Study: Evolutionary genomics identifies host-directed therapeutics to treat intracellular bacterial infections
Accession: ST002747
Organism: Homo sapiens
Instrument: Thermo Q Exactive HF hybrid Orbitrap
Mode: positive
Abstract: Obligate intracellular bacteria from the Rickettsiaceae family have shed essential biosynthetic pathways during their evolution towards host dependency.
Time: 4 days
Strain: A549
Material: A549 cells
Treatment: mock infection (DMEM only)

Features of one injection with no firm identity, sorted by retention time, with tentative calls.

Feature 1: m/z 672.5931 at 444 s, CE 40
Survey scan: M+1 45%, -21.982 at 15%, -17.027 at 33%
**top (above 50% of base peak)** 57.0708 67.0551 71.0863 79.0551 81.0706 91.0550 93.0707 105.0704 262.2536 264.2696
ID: Ion formula probably C43H78NO4+.
Peaks:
  264.2696 = C18H34N+
  105.0704 = C8H9+
  93.0707 = C7H9+
  91.0550 = C7H7+
  81.0706 = C6H9+
  79.0551 = C6H7+
  71.0863 = C5H11+
  67.0551 = C5H7+
  57.0708 = C4H9+

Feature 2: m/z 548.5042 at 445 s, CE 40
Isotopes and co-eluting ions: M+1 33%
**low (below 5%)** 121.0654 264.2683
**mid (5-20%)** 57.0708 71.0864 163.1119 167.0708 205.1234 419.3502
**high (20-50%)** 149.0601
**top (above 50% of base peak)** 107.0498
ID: Likely Irganox 1076, CCCCCCCCCCCCCCCCCCOC(=O)CCc1cc(C(C)(C)C)c(O)c(C(C)(C)C)c1 or a close isomer (C35H62O3, [M+NH4]+). Estimated probability 0.81.
Chance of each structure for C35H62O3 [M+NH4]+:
  Irganox 1076, CCCCCCCCCCCCCCCCCCOC(=O)CCc1cc(C(C)(C)C)c(O)c(C(C)(C)C)c1, p=81%
  not listed, p=19%
Peaks:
  205.1234 = C13H17O2+
  167.0708 = C9H11O3+
  163.1119 = C11H15O+
  149.0601 = C9H9O2+
  121.0654 = C8H9O+
  107.0498 = C7H7O+
  71.0864 = C5H11+
  57.0708 = C4H9+

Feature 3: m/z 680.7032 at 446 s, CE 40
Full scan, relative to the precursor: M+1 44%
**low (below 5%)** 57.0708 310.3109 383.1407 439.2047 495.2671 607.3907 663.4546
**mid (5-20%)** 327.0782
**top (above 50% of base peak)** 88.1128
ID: Small ions: 88.1128 C5H14N+. Ranked ion formulas (unconfirmed): C43H90N3O2+ (score 0.12, explains 34%).

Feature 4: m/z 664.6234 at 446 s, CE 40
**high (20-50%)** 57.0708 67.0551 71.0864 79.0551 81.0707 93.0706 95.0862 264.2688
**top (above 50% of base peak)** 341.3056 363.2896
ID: Small ions: 95.0862 C7H11+, 93.0706 C7H9+, 81.0707 C6H9+, 79.0551 C6H7+, 71.0864 C5H11+, 67.0551 C5H7+, 57.0708 C4H9+. The spectrum may be mixed.

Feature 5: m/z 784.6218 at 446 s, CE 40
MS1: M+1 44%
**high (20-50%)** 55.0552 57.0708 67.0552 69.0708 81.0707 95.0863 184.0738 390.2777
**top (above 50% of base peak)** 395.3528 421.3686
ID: Ion formula C45H87NO7P+; adduct and structure open. Likely class: Glycerophospholipids. Estimated probability 0.97.
Peaks:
  390.2777 = C24H38O4+•
  184.0738 = C5H15NO4P+
  95.0863 = C7H11+
  81.0707 = C6H9+
  69.0708 = C5H9+
  67.0552 = C5H7+
  57.0708 = C4H9+
  55.0552 = C4H7+

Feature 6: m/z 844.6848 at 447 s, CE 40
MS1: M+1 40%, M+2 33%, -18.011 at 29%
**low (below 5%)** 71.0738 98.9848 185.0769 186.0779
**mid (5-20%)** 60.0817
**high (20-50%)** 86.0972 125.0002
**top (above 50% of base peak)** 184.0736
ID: Small ions: 86.0972 C5H12N+, 60.0817 C3H10N+.

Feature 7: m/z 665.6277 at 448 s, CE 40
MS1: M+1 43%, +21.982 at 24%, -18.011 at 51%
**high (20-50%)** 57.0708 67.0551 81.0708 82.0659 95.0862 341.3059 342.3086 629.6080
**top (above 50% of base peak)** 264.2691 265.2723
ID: Small ions: 95.0862 C7H11+, 82.0659 C5H8N+, 81.0708 C6H9+, 67.0551 C5H7+.

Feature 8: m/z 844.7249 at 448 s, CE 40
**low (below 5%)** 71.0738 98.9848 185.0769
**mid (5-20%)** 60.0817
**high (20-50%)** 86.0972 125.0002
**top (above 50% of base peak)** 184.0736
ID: A weak lead: SM 41:0;O2, C46H95N2O6P, [M+CH3CN+H]+. Another ion of the same compound would help confirm this. Estimated probability 0.52. The spectrum may be mixed.
Peaks:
  125.0002 = C2H6O4P+
  86.0972 = C5H12N+
  60.0817 = C3H10N+

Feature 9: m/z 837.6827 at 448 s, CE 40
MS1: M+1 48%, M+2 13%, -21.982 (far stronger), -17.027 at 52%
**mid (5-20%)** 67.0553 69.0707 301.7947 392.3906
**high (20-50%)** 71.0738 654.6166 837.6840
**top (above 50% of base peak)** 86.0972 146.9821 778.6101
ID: Likely the lipid SM 42:1;O2 (C47H95N2O6P, [M+Na]+). Estimated probability 0.80.
Peaks:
  837.6840 = C47H95N2NaO6P+ (precursor)
  392.3906 = C26H50NO+
  146.9821 = C2H5NaO4P+
  86.0972 = C5H12N+
  69.0707 = C5H9+
  67.0553 = C5H7+

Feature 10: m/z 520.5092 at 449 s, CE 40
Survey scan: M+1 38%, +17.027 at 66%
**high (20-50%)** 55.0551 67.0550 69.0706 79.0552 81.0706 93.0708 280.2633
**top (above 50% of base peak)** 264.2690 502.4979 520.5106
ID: Ion formula C34H66NO2+; adduct and structure open. Estimated probability 0.99.
Peaks:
  520.5106 = C34H66NO2+ (precursor)
  93.0708 = C7H9+
  81.0706 = C6H9+
  79.0552 = C6H7+
  69.0706 = C5H9+
  67.0550 = C5H7+
  55.0551 = C4H7+

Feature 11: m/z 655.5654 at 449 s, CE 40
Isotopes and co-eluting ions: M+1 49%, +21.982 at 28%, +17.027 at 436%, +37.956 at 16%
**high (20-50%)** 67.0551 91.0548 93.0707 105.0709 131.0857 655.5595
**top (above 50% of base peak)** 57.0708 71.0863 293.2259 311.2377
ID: Ion formula probably C43H75O4+. Estimated probability 0.88.
Peaks:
  131.0857 = C10H11+
  105.0709 = C8H9+
  93.0707 = C7H9+
  91.0548 = C7H7+
  71.0863 = C5H11+
  67.0551 = C5H7+
  57.0708 = C4H9+

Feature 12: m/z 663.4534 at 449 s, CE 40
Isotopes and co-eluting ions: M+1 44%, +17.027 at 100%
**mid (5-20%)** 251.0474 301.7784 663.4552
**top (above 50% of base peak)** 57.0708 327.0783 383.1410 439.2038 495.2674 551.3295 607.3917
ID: Ion formula probably C42H64O4P+. This spectrum alone may not be enough to confirm it.

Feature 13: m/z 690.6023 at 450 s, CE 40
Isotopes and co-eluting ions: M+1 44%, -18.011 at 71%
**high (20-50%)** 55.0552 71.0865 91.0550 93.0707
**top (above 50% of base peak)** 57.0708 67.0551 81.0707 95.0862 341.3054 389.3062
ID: Ion formula C43H80NO5+; adduct and structure open. Likely class: Glycerolipids. Estimated probability 1.00.
Peaks:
  389.3062 = C25H41O3+
  95.0862 = C7H11+
  93.0707 = C7H9+
  91.0550 = C7H7+
  81.0707 = C6H9+
  71.0865 = C5H11+
  67.0551 = C5H7+
  57.0708 = C4H9+
  55.0552 = C4H7+

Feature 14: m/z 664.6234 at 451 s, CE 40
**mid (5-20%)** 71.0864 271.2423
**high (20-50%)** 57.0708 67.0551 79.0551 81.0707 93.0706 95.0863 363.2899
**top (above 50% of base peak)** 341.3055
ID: Ion formula C42H82NO4+; adduct and structure open. A better scan would help confirm this. Estimated probability 0.97. The spectrum may be mixed.
Peaks:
  95.0863 = C7H11+
  93.0706 = C7H9+
  81.0707 = C6H9+
  79.0551 = C6H7+
  71.0864 = C5H11+
  67.0551 = C5H7+
  57.0708 = C4H9+

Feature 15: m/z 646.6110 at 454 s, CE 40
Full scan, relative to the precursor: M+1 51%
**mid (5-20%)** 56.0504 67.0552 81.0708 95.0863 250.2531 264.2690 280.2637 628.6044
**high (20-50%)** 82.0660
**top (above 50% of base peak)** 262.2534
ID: Ion formula C42H80NO3+; adduct and structure open.

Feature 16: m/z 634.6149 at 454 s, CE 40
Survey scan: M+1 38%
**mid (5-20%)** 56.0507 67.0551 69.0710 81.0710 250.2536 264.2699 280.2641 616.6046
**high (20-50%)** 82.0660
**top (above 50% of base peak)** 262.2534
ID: Ion formula C41H80NO3+; adduct and structure open.

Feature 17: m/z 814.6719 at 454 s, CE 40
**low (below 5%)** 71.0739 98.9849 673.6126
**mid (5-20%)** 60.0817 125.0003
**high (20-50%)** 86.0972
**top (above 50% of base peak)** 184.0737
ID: Small ions: 86.0972 C5H12N+, 60.0817 C3H10N+. The spectrum may be mixed.

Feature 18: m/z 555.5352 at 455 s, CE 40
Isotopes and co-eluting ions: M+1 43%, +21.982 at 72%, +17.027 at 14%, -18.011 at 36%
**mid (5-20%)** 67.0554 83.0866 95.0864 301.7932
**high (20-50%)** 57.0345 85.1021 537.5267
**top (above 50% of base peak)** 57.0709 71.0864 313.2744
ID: Ion formula C35H71O4+; adduct and structure open. Likely class: Glycerolipids. Estimated probability 1.00.
Peaks:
  537.5267 = C35H69O3+ (loss of H2O)
  95.0864 = C7H11+
  85.1021 = C6H13+
  83.0866 = C6H11+
  71.0864 = C5H11+
  67.0554 = C5H7+
  57.0709 = C4H9+
  57.0345 = C3H5O+

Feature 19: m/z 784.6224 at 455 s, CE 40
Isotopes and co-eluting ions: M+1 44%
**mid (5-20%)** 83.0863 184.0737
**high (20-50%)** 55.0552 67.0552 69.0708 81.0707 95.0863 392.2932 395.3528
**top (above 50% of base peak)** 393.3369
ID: Ion formula C45H87NO7P+; adduct and structure open. Estimated probability 0.97.
Peaks:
  392.2932 = C24H40O4+•
  184.0737 = C5H15NO4P+
  95.0863 = C7H11+
  83.0863 = C6H11+
  81.0707 = C6H9+
  69.0708 = C5H9+
  67.0552 = C5H7+
  55.0552 = C4H7+

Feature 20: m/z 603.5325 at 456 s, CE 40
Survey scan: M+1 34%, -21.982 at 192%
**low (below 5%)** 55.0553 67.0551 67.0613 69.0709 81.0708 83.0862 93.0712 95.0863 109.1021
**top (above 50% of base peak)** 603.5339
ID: Small ions: 109.1021 C8H13+, 95.0863 C7H11+, 83.0862 C6H11+, 81.0708 C6H9+, 67.0551 C5H7+.

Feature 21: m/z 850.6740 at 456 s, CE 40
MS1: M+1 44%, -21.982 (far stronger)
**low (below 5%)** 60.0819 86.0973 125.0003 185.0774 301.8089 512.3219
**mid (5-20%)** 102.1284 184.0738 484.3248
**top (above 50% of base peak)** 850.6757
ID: Small ions: 102.1284 C6H16N+, 86.0973 C5H12N+.

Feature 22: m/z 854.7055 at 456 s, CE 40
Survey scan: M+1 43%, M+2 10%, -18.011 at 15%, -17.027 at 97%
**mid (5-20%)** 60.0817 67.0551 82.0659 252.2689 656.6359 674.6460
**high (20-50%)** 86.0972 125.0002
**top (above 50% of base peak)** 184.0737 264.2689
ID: Small ions: 86.0972 C5H12N+, 82.0659 C5H8N+, 67.0551 C5H7+, 60.0817 C3H10N+.

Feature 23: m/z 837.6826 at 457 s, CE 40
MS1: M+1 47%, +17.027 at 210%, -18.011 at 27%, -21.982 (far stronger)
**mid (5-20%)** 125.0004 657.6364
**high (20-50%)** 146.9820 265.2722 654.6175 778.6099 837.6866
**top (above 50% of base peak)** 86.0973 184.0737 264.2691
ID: Ion formula probably C47H95N2NaO6P+. A better scan would help confirm this. Estimated probability 0.86.
Peaks:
  837.6866 = C47H95N2NaO6P+ (precursor)
  86.0973 = C5H12N+

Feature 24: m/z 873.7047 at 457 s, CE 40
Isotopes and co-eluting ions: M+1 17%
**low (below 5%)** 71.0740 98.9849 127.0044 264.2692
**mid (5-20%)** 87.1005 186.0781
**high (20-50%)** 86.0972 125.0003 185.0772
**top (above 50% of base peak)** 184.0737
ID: C49H98N2O8P+; most likely C49H94NO8P as [M+NH4]+. No structure assigned. Estimated probability 0.70.
Peaks:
  184.0737 = C5H15NO4P+
  125.0003 = C2H6O4P+
  86.0972 = C5H12N+

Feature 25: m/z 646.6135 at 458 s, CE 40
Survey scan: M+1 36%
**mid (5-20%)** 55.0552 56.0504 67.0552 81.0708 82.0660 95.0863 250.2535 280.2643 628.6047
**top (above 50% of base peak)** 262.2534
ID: Ion formula C42H80NO3+; adduct and structure open.

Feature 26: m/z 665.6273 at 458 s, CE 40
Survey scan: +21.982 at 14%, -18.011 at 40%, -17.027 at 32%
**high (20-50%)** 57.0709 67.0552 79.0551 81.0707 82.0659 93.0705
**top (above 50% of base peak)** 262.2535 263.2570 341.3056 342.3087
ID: Ion formula C42H82NO4+; adduct and structure open. What was isolated is the M+1 isotope of that ion. Estimated probability 0.97.

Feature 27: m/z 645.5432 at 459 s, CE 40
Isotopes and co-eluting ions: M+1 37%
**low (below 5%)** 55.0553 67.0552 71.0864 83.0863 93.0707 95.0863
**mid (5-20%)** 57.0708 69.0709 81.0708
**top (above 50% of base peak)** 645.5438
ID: Ion formula probably C39H74NaO5+.
Peaks:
  645.5438 = C39H74NaO5+ (precursor)
  95.0863 = C7H11+
  93.0707 = C7H9+
  83.0863 = C6H11+
  81.0708 = C6H9+
  71.0864 = C5H11+
  69.0709 = C5H9+
  67.0552 = C5H7+
  57.0708 = C4H9+
  55.0553 = C4H7+

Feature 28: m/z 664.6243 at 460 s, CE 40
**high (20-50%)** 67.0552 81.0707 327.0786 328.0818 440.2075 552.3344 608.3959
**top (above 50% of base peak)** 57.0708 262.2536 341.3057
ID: Ion formula C42H82NO4+; adduct and structure open. Estimated probability 0.99. The spectrum may be mixed.
Peaks:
  262.2536 = C18H32N+
  81.0707 = C6H9+
  67.0552 = C5H7+
  57.0708 = C4H9+

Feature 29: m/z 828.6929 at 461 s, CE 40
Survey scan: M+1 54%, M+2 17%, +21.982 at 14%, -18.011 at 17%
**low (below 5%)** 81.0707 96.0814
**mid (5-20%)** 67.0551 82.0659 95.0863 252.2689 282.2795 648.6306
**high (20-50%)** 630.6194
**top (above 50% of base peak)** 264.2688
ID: Ion formula C48H94NO9+; adduct and structure open.

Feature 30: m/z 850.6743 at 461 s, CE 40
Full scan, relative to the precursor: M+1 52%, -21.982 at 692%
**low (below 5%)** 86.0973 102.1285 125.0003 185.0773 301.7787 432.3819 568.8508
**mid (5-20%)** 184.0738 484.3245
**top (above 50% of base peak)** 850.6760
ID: Small ions: 102.1285 C6H16N+, 86.0973 C5H12N+.

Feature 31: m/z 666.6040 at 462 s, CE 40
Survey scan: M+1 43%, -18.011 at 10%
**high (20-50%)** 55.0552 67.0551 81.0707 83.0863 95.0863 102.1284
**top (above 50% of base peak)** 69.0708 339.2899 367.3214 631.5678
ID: Ion formula C41H80NO5+; adduct and structure open. Likely class: Glycerolipids. Estimated probability 1.00.
Peaks:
  631.5678 = C41H75O4+ (loss of H2O + NH3)
  95.0863 = C7H11+
  83.0863 = C6H11+
  81.0707 = C6H9+
  69.0708 = C5H9+
  67.0551 = C5H7+
  55.0552 = C4H7+

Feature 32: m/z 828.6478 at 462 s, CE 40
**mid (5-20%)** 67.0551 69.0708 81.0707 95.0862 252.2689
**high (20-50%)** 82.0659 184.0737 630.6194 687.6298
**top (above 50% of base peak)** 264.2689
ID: Ion formula probably C47H91NO8P+. The spectrum may be mixed.

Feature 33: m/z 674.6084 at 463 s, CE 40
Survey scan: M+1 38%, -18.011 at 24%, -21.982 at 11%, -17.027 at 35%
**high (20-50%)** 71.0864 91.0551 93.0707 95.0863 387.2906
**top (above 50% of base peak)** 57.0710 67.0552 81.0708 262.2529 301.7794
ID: Likely the lipid Cer 41:1;O3 (C41H81NO4, [M+Na]+). Another ion of the same compound would help confirm this. Estimated probability 0.73.
Peaks:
  262.2529 = C16H33NNa+
  95.0863 = C7H11+
  93.0707 = C7H9+
  91.0551 = C7H7+
  81.0708 = C6H9+
  71.0864 = C5H11+
  67.0552 = C5H7+
  57.0710 = C4H9+

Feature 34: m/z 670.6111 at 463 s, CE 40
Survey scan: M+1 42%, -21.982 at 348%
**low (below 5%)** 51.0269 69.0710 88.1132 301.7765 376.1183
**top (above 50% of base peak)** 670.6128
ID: Ion formula C42H81NNaO3+; adduct and structure open. Another ion of the same compound would help confirm this.
